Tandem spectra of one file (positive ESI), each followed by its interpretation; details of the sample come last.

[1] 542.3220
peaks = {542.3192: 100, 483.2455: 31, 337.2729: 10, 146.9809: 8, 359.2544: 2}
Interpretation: Ion formula C26H50NNaO7P+; adduct and structure open. Eluted at 1.3 min.

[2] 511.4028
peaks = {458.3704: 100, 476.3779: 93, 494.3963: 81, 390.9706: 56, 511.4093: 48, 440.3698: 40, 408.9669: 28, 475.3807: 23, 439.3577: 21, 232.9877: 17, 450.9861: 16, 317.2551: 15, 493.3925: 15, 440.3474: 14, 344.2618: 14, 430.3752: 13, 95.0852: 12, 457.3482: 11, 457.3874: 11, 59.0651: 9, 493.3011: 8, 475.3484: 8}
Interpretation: Losses from the precursor: H2O to 493.3925, 2 H2O to 475.3807. Formula: undetermined. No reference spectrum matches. Eluted at 1.2 min.

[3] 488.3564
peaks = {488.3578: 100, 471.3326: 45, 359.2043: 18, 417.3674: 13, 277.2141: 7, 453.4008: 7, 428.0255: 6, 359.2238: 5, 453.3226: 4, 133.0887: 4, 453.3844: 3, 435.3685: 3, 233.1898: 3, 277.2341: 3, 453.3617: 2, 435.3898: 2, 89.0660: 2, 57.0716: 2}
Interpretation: Ion formula C26H50NO7+; adduct and structure open. A better scan would help confirm this. Eluted at 1.3 min.

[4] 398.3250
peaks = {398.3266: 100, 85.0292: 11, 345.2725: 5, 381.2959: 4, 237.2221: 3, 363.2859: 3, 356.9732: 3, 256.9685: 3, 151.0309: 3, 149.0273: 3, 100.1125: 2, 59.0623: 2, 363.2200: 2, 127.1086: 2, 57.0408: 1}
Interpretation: Best ion formula, uncertain: C23H44NO4+. A better scan would help confirm this. Eluted at 1.2 min.

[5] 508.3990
peaks = {473.3624: (100, "C30H49O4+"), 491.3745: (59, "C30H51O5+"), 455.3480: 33, 437.3411: (32, "C30H45O2+"), 413.3472: 21, 491.2892: 20, 427.3549: 18, 403.3528: 15, 377.2735: 15, 223.1694: (14, "C14H23O2+"), 341.2580: 13, 249.1863: (12, "C16H25O2+"), 357.2719: 10, 435.2243: 10, 359.2527: 8, 341.2365: 8, 491.4008: 8, 333.2463: 7, 195.0459: 7, 491.3170: 7, 159.1184: (6, "C12H15+"), 413.3309: 5}
Interpretation: C30H54NO5+; most likely C30H50O5 as [M+NH4]+. No structure assigned. A better scan would help confirm this. (p = 0.84). Eluted at 1.2 min.

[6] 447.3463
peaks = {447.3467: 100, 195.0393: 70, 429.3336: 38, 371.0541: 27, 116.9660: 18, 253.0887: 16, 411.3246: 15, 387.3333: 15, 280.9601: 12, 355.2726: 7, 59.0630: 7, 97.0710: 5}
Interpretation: Best ion formula, uncertain: C28H47O4+. Another ion of the same compound would help confirm this. Eluted at 1.2 min.

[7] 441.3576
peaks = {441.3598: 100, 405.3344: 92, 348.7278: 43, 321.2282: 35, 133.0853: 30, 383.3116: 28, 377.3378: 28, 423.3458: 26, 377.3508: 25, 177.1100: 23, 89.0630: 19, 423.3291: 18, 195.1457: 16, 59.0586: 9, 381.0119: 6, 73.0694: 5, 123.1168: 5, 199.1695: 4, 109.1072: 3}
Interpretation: Best ion formula, uncertain: C26H49O5+. A better scan would help confirm this. Eluted at 1.2 min.

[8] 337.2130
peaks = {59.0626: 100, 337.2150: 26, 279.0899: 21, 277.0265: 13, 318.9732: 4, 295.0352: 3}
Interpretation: Best ion formula, uncertain: C18H34KO3+. Another ion of the same compound would help confirm this. Much of the strong signal is not assigned to this ion. Eluted at 1.2 min.

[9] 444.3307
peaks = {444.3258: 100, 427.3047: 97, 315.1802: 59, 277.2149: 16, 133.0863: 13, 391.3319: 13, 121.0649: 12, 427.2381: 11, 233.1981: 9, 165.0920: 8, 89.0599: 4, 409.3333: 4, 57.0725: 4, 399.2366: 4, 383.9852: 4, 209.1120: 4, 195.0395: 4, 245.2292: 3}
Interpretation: Losses from the precursor: NH3 to 427.3047. Ranked ion formulas (unconfirmed): C24H46NO6+ (score 0.81, explains 61%). The first would be C24H42O6 as [M+NH4]+. If C24H46NO6+: peaks explained: 427.3047 C24H43O6+, 315.1802 C16H27O6+, 165.0920 C10H13O2+, 121.0649 C8H9O+. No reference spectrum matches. Eluted at 1.3 min.

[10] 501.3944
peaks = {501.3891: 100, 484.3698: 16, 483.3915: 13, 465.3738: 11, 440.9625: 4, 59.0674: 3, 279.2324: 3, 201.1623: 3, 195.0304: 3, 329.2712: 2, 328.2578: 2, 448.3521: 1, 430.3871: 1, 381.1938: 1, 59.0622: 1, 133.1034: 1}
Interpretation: Losses from the precursor: NH3 to 484.3698, 2 H2O to 465.3738. Formula: undetermined. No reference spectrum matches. Eluted at 1.2 min.

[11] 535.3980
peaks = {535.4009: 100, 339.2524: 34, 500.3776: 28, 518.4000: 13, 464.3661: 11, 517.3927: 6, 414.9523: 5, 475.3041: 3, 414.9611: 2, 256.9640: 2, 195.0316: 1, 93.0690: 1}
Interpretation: Best ion formula, uncertain: C30H56NaO6+. Another ion of the same compound would help confirm this. Eluted at 1.3 min.

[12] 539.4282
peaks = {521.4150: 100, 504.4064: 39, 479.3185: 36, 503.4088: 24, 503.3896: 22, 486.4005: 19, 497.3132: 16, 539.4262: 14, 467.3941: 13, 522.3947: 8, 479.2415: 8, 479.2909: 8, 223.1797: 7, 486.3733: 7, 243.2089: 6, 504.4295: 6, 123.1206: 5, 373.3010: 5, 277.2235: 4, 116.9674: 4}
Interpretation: Best ion formula, uncertain: C32H59O6+. A better scan would help confirm this. Eluted at 1.3 min.

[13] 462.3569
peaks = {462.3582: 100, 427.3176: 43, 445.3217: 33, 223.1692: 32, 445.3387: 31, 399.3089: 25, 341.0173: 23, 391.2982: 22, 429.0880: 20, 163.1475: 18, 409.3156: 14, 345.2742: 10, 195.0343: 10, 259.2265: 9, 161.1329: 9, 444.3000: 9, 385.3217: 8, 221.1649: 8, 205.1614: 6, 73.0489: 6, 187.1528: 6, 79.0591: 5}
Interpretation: Best ion formula, uncertain: C28H48NO4+. Eluted at 1.2 min.

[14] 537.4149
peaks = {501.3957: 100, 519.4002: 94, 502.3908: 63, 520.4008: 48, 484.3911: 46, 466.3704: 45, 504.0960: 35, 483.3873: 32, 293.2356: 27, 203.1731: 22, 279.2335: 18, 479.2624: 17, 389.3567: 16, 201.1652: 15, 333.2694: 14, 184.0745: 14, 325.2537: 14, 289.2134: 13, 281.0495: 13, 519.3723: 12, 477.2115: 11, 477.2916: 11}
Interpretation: Best ion formula, uncertain: C32H57O6+. Eluted at 1.2 min.

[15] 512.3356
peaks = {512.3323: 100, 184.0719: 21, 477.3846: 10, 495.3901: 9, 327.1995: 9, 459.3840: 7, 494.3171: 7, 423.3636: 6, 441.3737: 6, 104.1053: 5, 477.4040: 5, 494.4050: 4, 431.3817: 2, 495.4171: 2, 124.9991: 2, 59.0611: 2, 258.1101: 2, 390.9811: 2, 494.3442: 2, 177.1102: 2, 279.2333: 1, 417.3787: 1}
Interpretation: Ion formula C24H51NO8P+; adduct and structure open. A better scan would help confirm this. Eluted at 1.3 min.

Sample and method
Sample origin: Homo sapiens
Material: fasted plasma
Method: positive mode QTOF
Clinical group: healthy control
Dataset: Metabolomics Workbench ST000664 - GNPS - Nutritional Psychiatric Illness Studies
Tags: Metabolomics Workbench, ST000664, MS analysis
